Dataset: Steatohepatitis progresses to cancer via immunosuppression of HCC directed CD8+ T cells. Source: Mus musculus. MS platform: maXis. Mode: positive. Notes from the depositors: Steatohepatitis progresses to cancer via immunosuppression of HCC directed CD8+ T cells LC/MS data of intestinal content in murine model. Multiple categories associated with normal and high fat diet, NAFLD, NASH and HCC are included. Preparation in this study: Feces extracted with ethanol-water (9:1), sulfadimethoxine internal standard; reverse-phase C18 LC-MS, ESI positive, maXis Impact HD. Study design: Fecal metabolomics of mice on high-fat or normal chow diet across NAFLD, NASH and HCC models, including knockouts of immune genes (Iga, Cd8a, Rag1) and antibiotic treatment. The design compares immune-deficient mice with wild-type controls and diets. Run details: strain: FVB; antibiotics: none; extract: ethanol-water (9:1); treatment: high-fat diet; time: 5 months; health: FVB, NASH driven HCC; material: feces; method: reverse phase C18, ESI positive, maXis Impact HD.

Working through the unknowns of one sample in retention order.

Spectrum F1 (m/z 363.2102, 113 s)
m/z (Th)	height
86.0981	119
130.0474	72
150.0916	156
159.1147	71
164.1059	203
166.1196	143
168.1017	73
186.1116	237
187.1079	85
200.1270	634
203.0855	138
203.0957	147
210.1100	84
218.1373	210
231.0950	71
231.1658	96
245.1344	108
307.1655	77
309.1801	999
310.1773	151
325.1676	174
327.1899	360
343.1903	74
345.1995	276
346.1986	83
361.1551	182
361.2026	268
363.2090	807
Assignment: Ion C16H31N2O7+, likely [M+H]+ of C16H30N2O7; structure open. This scan alone may not settle the call. Confidence 0.70.
Fragment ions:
- 150.0916 C9H12NO+
- 164.1059 C10H14NO+
- 168.1017 C9H14NO2+
- 186.1116 C9H16NO3+
- 187.1079 C8H15N2O3+
- 200.1270 C10H18NO3+
- 218.1373 C10H20NO4+
- 231.0950 C9H15N2O5+
- 309.1801 C16H25N2O4+
- 327.1899 C16H27N2O5+
- 345.1995 C16H29N2O6+
- 363.2090 C16H31N2O7+ (precursor)

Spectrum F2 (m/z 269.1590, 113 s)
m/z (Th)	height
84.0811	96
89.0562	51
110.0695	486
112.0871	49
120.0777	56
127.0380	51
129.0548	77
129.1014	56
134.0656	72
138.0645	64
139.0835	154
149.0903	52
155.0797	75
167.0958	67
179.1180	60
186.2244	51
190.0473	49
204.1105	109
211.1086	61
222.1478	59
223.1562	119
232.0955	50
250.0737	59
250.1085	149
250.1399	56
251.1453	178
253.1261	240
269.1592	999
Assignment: Small ions: 149.0903 C5H13N2O3+, 84.0811 C5H10N+.

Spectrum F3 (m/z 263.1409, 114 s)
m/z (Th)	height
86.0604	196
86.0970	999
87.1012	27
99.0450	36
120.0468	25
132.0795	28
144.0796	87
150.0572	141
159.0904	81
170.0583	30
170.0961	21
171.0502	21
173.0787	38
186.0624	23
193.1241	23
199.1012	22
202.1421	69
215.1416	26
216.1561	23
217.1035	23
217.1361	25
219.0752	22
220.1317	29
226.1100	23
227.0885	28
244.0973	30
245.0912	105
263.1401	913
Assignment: [M+H]+ of C11H22N2O3S; a weak lead is Leu-met, CSCCC(NC(=O)C(N)CC(C)C)C(=O)O or something close to it. Class: Carboxylic acids and derivatives. Confidence 0.68.
Possible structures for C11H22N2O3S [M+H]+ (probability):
- Leu-met, CSCCC(NC(=O)C(N)CC(C)C)C(=O)O 0.36
- H-Ile-Met-OH, CCC(C)C(N)C(=O)NC(CCSC)C(=O)O 0.06
- other 0.58
Fragment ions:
- 86.0604 C4H8NO+
- 86.0970 C5H12N+
- 144.0796 C10H10N+
- 150.0572 C5H12NO2S+
- 159.0904 C10H11N2+
- 202.1421 C10H20NO3+
- 263.1401 C11H23N2O3S+ (precursor)

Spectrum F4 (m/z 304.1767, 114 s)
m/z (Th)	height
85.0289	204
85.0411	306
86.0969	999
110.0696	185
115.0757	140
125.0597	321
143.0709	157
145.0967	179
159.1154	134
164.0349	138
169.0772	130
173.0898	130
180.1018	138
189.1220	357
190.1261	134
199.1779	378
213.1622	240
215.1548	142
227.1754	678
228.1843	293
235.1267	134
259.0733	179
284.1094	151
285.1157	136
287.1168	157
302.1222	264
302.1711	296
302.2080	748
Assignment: Small ions: 115.0757 C6H11O2+, 86.0969 C5H12N+, 85.0289 C4H5O2+.

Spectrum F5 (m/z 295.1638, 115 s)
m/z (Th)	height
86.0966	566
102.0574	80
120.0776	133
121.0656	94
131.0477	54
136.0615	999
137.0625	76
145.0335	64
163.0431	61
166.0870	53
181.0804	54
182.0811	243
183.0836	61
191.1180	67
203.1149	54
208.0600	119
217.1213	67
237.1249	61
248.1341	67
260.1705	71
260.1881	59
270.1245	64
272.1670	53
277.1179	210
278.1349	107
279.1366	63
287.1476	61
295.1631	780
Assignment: Ion C15H23N2O4+, likely [M+H]+ of C15H22N2O4; structure open. Confidence 0.82.
Fragment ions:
- 86.0966 C5H12N+
- 121.0656 C8H9O+
- 131.0477 C9H7O+
- 166.0870 C9H12NO2+
- 182.0811 C9H12NO3+
- 191.1180 C11H15N2O+
- 208.0600 C10H10NO4+
- 217.1213 C14H17O2+
- 295.1631 C15H23N2O4+ (precursor)

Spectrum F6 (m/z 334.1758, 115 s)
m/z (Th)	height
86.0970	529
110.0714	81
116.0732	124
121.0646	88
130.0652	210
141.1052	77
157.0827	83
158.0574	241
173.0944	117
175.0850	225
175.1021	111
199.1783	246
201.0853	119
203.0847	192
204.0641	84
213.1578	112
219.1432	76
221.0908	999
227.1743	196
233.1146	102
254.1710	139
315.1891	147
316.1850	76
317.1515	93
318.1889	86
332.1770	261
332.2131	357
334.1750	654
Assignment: Ion C17H24N3O4+, likely [M+H]+ of C17H23N3O4; structure open. This scan alone may not settle the call. Confidence 0.81.
Fragment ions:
- 86.0970 C5H12N+
- 110.0714 C5H8N3+
- 121.0646 C8H9O+
- 130.0652 C9H8N+
- 173.0944 C12H13O+
- 175.0850 C10H11N2O+
- 201.0853 C8H13N2O4+
- 203.0847 C16H11+
- 204.0641 C11H10NO3+
- 213.1578 C11H21N2O2+
- 221.0908 C11H13N2O3+
- 334.1750 C17H24N3O4+ (precursor)

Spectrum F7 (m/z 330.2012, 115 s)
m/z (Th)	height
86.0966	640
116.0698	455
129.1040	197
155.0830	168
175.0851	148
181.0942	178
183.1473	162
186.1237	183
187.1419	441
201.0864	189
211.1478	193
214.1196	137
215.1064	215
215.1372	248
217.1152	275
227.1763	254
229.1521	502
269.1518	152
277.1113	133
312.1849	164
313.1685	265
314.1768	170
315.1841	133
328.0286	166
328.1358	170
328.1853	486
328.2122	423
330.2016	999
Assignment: Best ion formula, uncertain: C15H28N3O5+. Confidence 0.58.
Possible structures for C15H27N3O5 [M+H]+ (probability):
- Thr-Ile-Pro, CCC(C)C(NC(=O)C(N)C(C)O)C(=O)N1CCCC1C(=O)O 0.14
- Thr-Leu-Pro, CC(C)CC(NC(=O)C(N)C(C)O)C(=O)N1CCCC1C(=O)O 0.07
- Ile-Thr-Pro, CCC(C)C(N)C(=O)NC(C(=O)N1CCCC1C(=O)O)C(C)O 0.05
- other 0.74
Fragment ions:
- 86.0966 C5H12N+
- 116.0698 C5H10NO2+
- 175.0851 C10H11N2O+
- 183.1473 C10H19N2O+
- 186.1237 C8H16N3O2+
- 187.1419 C9H19N2O2+
- 201.0864 C8H13N2O4+
- 215.1064 C14H15O2+
- 215.1372 C10H19N2O3+
- 227.1763 C12H23N2O2+
- 229.1521 C11H21N2O3+
- 330.2016 C15H28N3O5+ (precursor)

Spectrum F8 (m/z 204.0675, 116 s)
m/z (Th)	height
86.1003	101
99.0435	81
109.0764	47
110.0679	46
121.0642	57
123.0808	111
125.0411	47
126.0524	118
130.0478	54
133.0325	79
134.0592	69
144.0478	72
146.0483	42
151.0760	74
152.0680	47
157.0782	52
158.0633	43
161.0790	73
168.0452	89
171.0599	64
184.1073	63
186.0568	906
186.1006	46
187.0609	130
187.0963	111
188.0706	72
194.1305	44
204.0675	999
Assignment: Best ion formula, uncertain: C8H14NO3S+. Confidence 0.58.
Fragment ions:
- 99.0435 C5H7O2+
- 121.0642 C8H9O+
- 123.0808 C8H11O+
- 125.0411 C7H9S+
- 133.0325 C5H9O2S+
- 134.0592 C8H8NO+
- 144.0478 C6H10NOS+
- 158.0633 C7H12NOS+
- 186.0568 C8H12NO2S+
- 204.0675 C8H14NO3S+ (precursor)

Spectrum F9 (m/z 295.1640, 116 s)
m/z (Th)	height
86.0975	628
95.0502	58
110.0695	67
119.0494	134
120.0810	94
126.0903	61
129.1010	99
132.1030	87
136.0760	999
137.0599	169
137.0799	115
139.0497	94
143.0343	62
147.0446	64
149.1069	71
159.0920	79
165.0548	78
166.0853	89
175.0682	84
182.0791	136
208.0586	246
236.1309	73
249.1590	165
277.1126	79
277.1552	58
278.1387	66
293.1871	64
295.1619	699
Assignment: [M+H]+ of C15H22N2O4; a weak lead is H-Tyr-Leu-OH, CC(C)CC(NC(=O)C(N)Cc1ccc(O)cc1)C(=O)O or something close to it. Class: Carboxylic acids and derivatives. Confidence 0.50.
Possible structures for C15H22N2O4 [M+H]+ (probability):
- H-Leu-Tyr-OH, CC(C)CC(N)C(=O)NC(Cc1ccc(O)cc1)C(=O)O 0.07
- H-Tyr-Leu-OH, CC(C)CC(NC(=O)C(N)Cc1ccc(O)cc1)C(=O)O 0.04
- H-Tyr-Ile-OH, CCC(C)C(NC(=O)C(N)Cc1ccc(O)cc1)C(=O)O 0.03
- other 0.86
Fragment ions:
- 119.0494 C8H7O+
- 120.0810 C8H10N+
- 126.0903 C7H12NO+
- 129.1010 C6H13N2O+
- 136.0760 C8H10NO+
- 137.0599 C8H9O2+
- 139.0497 C6H7N2O2+
- 143.0343 C6H7O4+
- 147.0446 C9H7O2+
- 149.1069 C9H13N2+
- 159.0920 C10H11N2+
- 165.0548 C9H9O3+
- 166.0853 C9H12NO2+
- 182.0791 C9H12NO3+
- 208.0586 C10H10NO4+
- 249.1590 C14H21N2O2+
- 277.1552 C15H21N2O3+
- 278.1387 C15H20NO4+
- 295.1619 C15H23N2O4+ (precursor)

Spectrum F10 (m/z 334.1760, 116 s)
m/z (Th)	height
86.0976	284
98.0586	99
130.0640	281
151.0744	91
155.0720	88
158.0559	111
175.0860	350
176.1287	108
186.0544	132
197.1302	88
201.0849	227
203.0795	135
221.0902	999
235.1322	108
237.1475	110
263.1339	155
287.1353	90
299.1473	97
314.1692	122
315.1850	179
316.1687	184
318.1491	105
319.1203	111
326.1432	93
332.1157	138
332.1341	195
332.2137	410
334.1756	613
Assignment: Ion C17H24N3O4+, likely [M+H]+ of C17H23N3O4; structure open. This scan alone may not settle the call. Confidence 0.82.
Fragment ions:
- 98.0586 C5H8NO+
- 130.0640 C9H8N+
- 151.0744 C9H11O2+
- 158.0559 C5H8N3O3+
- 175.0860 C10H11N2O+
- 176.1287 C8H18NO3+
- 186.0544 C11H8NO2+
- 197.1302 C15H17+
- 201.0849 C8H13N2O4+
- 203.0795 C11H11N2O2+
- 221.0902 C11H13N2O3+
- 235.1322 C14H19O3+
- 237.1475 C14H21O3+
- 334.1756 C17H24N3O4+ (precursor)

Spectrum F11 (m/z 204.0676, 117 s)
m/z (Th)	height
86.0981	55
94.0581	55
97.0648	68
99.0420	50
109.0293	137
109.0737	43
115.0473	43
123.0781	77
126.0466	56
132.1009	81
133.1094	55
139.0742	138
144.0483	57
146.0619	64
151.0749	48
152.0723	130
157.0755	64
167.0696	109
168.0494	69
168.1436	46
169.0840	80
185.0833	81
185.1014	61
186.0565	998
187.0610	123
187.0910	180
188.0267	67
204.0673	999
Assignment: Best ion formula, uncertain: C8H14NO3S+. Confidence 0.60.
Fragment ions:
- 97.0648 C6H9O+
- 109.0293 C6H5O2+
- 132.1009 C6H14NO2+
- 139.0742 C8H11O2+
- 144.0483 C6H10NOS+
- 146.0619 C6H12NOS+
- 186.0565 C8H12NO2S+
- 204.0673 C8H14NO3S+ (precursor)

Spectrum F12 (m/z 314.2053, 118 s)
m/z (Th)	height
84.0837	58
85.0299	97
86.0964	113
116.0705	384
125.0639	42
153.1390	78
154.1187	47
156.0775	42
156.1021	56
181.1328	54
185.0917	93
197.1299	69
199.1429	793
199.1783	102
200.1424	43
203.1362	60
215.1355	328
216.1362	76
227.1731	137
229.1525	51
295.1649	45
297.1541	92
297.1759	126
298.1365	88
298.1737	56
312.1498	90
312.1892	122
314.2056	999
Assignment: Ion C15H28N3O4+, likely [M+H]+ of C15H27N3O4; structure open. Confidence 0.81.
Fragment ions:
- 86.0964 C5H12N+
- 116.0705 C5H10NO2+
- 153.1390 C9H17N2+
- 156.1021 C8H14NO2+
- 181.1328 C10H17N2O+
- 185.0917 C8H13N2O3+
- 199.1429 C10H19N2O2+
- 199.1783 C11H23N2O+
- 200.1424 C14H18N+
- 227.1731 C12H23N2O2+
- 229.1525 C11H21N2O3+
- 298.1737 C14H24N3O4+
- 314.2056 C15H28N3O4+ (precursor)

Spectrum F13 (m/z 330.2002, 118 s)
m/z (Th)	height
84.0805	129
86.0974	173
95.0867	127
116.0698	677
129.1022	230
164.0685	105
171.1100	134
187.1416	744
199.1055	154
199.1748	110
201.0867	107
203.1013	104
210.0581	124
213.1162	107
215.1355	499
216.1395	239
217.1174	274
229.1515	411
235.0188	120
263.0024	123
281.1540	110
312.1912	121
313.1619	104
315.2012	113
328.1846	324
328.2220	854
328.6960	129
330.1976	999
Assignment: Precursor loses H2O to 312.1912. Small ions: 116.0698 C5H10NO2+, 86.0974 C5H12N+, 84.0805 C5H10N+.

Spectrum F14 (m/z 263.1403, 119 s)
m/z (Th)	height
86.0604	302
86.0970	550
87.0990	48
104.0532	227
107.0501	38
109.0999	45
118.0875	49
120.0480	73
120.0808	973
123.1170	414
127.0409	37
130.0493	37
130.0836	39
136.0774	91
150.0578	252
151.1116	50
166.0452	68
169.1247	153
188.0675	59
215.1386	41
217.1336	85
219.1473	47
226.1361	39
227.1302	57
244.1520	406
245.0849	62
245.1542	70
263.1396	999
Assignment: Ion C11H23N2O3S+, likely [M+H]+ of C11H22N2O3S; structure open. Class: Carboxylic acids and derivatives. This scan alone may not settle the call. Confidence 0.81.
Fragment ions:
- 86.0604 C4H8NO+
- 86.0970 C5H12N+
- 104.0532 C4H10NS+
- 109.0999 C8H13+
- 120.0480 C4H10NOS+
- 120.0808 C8H10N+
- 123.1170 C9H15+
- 136.0774 C5H14NOS+
- 150.0578 C5H12NO2S+
- 151.1116 C10H15O+
- 215.1386 C10H19N2O3+
- 263.1396 C11H23N2O3S+ (precursor)

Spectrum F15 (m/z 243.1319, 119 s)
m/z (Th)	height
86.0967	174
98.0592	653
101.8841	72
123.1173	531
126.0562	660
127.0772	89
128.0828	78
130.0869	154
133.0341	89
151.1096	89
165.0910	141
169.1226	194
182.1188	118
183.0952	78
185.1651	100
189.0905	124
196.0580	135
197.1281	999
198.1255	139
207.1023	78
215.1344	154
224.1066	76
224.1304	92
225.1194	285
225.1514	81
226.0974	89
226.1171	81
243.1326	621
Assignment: Ion C11H19N2O4+, likely [M+H]+ of C11H18N2O4; structure open. Class: Carboxylic acids and derivatives. Confidence 0.73.
Fragment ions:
- 86.0967 C5H12N+
- 98.0592 C5H8NO+
- 123.1173 C9H15+
- 130.0869 C6H12NO2+
- 165.0910 C10H13O2+
- 169.1226 C10H17O2+
- 197.1281 C10H17N2O2+
- 243.1326 C11H19N2O4+ (precursor)

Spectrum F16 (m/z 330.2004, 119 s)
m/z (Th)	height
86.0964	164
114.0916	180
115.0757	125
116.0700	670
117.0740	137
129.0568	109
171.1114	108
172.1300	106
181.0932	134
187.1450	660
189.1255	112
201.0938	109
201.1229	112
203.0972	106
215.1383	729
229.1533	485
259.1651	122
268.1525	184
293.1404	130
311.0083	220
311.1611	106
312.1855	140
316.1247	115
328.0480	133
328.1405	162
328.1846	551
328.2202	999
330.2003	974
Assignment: Best ion formula, uncertain: C15H28N3O5+. Class: Carboxylic acids and derivatives. Confidence 0.84.
Possible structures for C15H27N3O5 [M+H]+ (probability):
- Thr-Leu-Pro, CC(C)CC(NC(=O)C(N)C(C)O)C(=O)N1CCCC1C(=O)O 0.10
- Ile-Thr-Pro, CCC(C)C(N)C(=O)NC(C(=O)N1CCCC1C(=O)O)C(C)O 0.09
- Thr-Ile-Pro, CCC(C)C(NC(=O)C(N)C(C)O)C(=O)N1CCCC1C(=O)O 0.07
- other 0.74
Fragment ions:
- 86.0964 C5H12N+
- 114.0916 C6H12NO+
- 115.0757 C6H11O2+
- 116.0700 C5H10NO2+
- 171.1114 C8H15N2O2+
- 187.1450 C9H19N2O2+
- 189.1255 C13H17O+
- 201.1229 C9H17N2O3+
- 215.1383 C10H19N2O3+
- 229.1533 C11H21N2O3+
- 259.1651 C12H23N2O4+
- 268.1525 C14H22NO4+
- 330.2003 C15H28N3O5+ (precursor)

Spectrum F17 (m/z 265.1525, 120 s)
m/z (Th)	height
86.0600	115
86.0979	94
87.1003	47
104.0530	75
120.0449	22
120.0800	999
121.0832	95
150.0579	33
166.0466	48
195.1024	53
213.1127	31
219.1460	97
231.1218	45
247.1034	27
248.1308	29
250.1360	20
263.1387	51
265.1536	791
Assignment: Ion C14H21N2O3+, likely [M+H]+ of C14H20N2O3; structure open. This scan alone may not settle the call. Confidence 0.78.
Fragment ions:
- 86.0600 C4H8NO+
- 120.0800 C8H10N+
- 195.1024 C11H15O3+
- 265.1536 C14H21N2O3+ (precursor)

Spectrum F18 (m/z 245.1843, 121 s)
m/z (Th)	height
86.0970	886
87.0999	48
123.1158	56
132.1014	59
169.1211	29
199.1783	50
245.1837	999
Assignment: [M+H]+ of C12H24N2O3; a weak lead is H-Leu-Ile-OH, CCC(C)C(NC(=O)C(N)CC(C)C)C(=O)O or something close to it. Class: Carboxylic acids and derivatives. Confidence 0.51.
Possible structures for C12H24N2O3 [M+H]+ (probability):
- Isoleucylisoleucine, CCC(C)C(N)C(=O)NC(C(=O)O)C(C)CC 0.06
- Leucylleucine, CC(C)CC(N)C(=O)NC(CC(C)C)C(=O)O 0.05
- H-Leu-Ile-OH, CCC(C)C(NC(=O)C(N)CC(C)C)C(=O)O 0.05
- H-Ile-Leu-OH, CCC(C)C(N)C(=O)NC(CC(C)C)C(=O)O 0.04
- other 0.80
Fragment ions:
- 86.0970 C5H12N+
- 123.1158 C9H15+
- 132.1014 C6H14NO2+
- 199.1783 C11H23N2O+
- 245.1837 C12H25N2O3+ (precursor)

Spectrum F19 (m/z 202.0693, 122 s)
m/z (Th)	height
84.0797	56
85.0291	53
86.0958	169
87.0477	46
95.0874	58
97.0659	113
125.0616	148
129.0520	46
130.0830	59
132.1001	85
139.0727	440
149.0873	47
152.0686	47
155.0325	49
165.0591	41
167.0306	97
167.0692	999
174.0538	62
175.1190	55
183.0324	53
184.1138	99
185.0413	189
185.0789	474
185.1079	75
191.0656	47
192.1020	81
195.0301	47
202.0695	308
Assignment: Small ions: 84.0797 C5H10N+.
